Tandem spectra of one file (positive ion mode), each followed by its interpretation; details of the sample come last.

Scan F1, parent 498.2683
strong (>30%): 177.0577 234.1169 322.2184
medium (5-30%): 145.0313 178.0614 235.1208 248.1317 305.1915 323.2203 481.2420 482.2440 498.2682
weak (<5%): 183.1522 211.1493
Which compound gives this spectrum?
Mass differences fit NH3 to 481.2420. Formula candidates: C24H40N3O6S+ (score 0.09, explains 95%). RT = 240 s

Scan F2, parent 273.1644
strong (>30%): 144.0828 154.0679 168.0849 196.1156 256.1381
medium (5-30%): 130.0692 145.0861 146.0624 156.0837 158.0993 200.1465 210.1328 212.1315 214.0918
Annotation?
Mass differences fit NH3 to 256.1381, C3H9N to 214.0918. Formula candidates: C13H25N2O2S+ (score 0.82, explains 71%). The first would be C13H24N2O2S as [M+H]+. Under C13H25N2O2S+: assigned ions: 256.1381 C13H22NO2S+, 214.0918 C10H16NO2S+, 210.1328 C12H20NS+, 200.1465 C11H22NS+, 196.1156 C11H18NS+, 168.0849 C9H14NS+, 158.0993 C8H16NS+, 156.0837 C8H14NS+, 146.0624 C9H8NO+, 144.0828 C10H10N+, 130.0692 C6H12NS+. RT = 243 s

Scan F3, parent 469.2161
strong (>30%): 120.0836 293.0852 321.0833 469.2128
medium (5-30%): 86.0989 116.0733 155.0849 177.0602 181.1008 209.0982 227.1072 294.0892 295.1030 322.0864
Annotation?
Formula candidates: C26H33N2O4S+ (score 0.09, explains 80%). RT = 241 s

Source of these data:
Source given for the study: food fermentation metagenome
MS platform: maXis
Preparation in this study: Ethanol extraction of fermented liquids; C18 reversed-phase UHPLC, Bruker maXis Impact, positive polarity LC-MS/MS.
Extract: ethanol
Setting: beverage
Method: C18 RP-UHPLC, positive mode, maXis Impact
Material: Beer
Food ontology: complex
Data set: GFOP - Food - Plate3 fermentedLQ
